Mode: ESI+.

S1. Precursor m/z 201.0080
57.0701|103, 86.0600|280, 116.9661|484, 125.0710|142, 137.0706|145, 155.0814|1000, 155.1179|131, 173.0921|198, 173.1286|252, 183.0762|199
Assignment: No annotation. It comes off at 147 s.

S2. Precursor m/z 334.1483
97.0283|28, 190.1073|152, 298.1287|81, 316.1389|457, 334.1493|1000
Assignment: Tentative composition C13H21N5NaO4+. Another ion of the same compound would help confirm this. Confidence 0.83. It comes off at 154 s.
Annotated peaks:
334.1493 C13H21N5NaO4+ (precursor)
316.1389 C13H19N5NaO3+ (loss of H2O)
97.0283 C5H5O2+

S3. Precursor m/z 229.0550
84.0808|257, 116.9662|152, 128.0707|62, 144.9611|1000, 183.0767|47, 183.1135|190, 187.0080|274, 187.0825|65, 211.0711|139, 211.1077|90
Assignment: Losses from the precursor: C3H6 to 187.0080. It comes off at 147 s.

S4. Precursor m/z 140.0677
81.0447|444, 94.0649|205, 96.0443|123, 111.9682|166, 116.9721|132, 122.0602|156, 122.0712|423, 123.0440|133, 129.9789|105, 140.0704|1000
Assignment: Fragments with one fitting formula: 96.0443 C5H6NO+, 81.0447 C4H5N2+. It comes off at 157 s.

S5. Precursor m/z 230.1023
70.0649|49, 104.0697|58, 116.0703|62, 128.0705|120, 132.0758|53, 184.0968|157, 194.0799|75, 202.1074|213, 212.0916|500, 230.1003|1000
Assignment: Tentative formulas, best first: C10H16NO5+, score 0.94. If right, neutral C10H15NO5, [M+H]+. Under C10H16NO5+: main product ions: 212.0916 C10H14NO4+, 202.1074 C9H16NO4+, 184.0968 C9H14NO3+, 128.0705 C6H10NO2+, 116.0703 C5H10NO2+, 104.0697 C4H10NO2+, 70.0649 C4H8N+. Losses from the precursor: H2O to 212.0916, CO to 202.1074, CH2O2 to 184.0968. It comes off at 156 s.

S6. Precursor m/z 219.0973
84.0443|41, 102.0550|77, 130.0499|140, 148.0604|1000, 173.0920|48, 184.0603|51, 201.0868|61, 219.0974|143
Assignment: [M+H]+ of C8H14N2O5; probably Alanine glutamate, CC(N)C(=O)NC(CCC(=O)O)C(=O)O or a near isomer. Likely class: Carboxylic acids and derivatives. Confidence 0.81. It comes off at 153 s.
Structure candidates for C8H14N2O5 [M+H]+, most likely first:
Alanine glutamate, CC(N)C(=O)NC(CCC(=O)O)C(=O)O, p=0.81
not listed, p=0.19
Annotated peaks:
219.0974 C8H15N2O5+ (precursor)
201.0868 C8H13N2O4+ (loss of H2O)
184.0603 C8H10NO4+ (loss of H2O + NH3)
173.0920 C7H13N2O3+ (loss of CH2O2)
148.0604 C5H10NO4+ (loss of C3H5NO)
130.0499 C5H8NO3+ (loss of C3H7NO2)
102.0550 C4H8NO2+ (loss of C4H7NO3)
84.0443 C4H6NO+ (loss of C4H9NO4)

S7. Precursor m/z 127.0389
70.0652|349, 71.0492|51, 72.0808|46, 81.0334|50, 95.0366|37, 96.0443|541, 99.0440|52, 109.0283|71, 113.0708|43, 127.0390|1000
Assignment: Losses from the precursor: H2O to 109.0283. Fragments with one fitting formula: 109.0283 C6H5O2+, 99.0440 C5H7O2+, 81.0334 C5H5O+, 71.0492 C4H7O+. It comes off at 150 s.

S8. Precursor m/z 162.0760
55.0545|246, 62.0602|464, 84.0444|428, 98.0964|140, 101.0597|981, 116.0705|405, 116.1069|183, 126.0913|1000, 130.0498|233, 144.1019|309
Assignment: C6H12NO4+; most likely C6H11NO4 as [M+H]+. No structure assigned. Confidence 0.99. It comes off at 159 s.
Annotated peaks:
130.0498 C5H8NO3+ (loss of CH4O)
116.0705 C5H10NO2+ (loss of CH2O2)
101.0597 C5H9O2+ (loss of CH3NO2)
84.0444 C4H6NO+ (loss of C2H6O3)
62.0602 C2H8NO+ (loss of C4H4O3)
55.0545 C4H7+ (loss of C2H5NO4)

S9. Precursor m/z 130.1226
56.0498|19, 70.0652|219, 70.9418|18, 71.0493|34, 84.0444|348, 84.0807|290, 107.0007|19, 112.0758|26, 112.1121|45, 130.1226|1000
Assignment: C7H16NO+; most likely C7H15NO as [M+H]+. No structure assigned. This scan alone may not settle the call. Confidence 0.82. It comes off at 154 s.
Annotated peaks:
130.1226 C7H16NO+ (precursor)
112.1121 C7H14N+ (loss of H2O)
84.0807 C5H10N+ (loss of C2H6O)
71.0493 C4H7O+ (loss of C3H9N)
70.0652 C4H8N+ (loss of C3H8O)
56.0498 C3H6N+ (loss of C4H10O)

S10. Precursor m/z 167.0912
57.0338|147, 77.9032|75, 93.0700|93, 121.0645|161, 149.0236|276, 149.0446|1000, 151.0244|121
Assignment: Tentative composition C6H15O5+. It comes off at 152 s.

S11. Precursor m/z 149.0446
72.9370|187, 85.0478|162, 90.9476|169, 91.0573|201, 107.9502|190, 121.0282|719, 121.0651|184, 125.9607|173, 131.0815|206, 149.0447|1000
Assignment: Unknown. It comes off at 152 s.

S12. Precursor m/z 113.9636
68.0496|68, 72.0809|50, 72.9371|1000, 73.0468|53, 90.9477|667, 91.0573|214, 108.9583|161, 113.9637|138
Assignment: Probably not a sample metabolite as such: iron adduct ion, FeC2H4NO+. Confidence 0.97. It comes off at 153 s.

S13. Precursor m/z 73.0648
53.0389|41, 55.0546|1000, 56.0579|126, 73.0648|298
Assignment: C4H9O+; most likely C4H8O as [M+H]+. No structure assigned. Likely class: Organooxygen compounds. Confidence 0.99. It comes off at 155 s.
Structure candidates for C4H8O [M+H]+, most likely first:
2-methylpropanal, CC(C)C=O, p=0.17
Butanal, CCCC=O, p=0.11
Butanone, CCC(C)=O, p=0.10
not listed, p=0.62
Annotated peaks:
73.0648 C4H9O+ (precursor)
55.0546 C4H7+ (loss of H2O)

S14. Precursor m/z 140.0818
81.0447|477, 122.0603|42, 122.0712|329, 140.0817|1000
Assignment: Likely 4-Amino-5-hydroxymethyl-2-methylpyrimidine, Cc1ncc(CO)c(=N)[nH]1 (C6H9N3O, [M+H]+). Likely class: Diazines. Confidence 0.80. It comes off at 153 s.
Structure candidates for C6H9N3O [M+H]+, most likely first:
4-Amino-5-hydroxymethyl-2-methylpyrimidine, Cc1ncc(CO)c(=N)[nH]1, p=0.80
not listed, p=0.20
Annotated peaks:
140.0817 C6H10N3O+ (precursor)
122.0712 C6H8N3+ (loss of H2O)
81.0447 C4H5N2+ (loss of C2H5NO)

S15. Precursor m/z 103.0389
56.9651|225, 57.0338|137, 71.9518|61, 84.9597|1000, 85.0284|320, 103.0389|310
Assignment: C4H7O3+; most likely C4H6O3 as [M+H]+. No structure assigned. Much of the strong signal is not assigned to this ion. It comes off at 154 s.

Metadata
Organism or sample type: Homo sapiens
Preparation in this study: UHPLC-MS/MS on Vanquish with Q-Exactive Orbitrap, positive polarity, data-dependent MS2 with different intensity/exclusion settings (IE0, IE1, IE2); pooled reference materials.
Run details: material: stool; treatment: vegan diet; method: LC-MS/MS positive, data-dependent MS2 setting IE0; extract: wet
Data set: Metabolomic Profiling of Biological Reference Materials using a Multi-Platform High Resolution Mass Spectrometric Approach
Keywords: Metabolomics, Biofluid
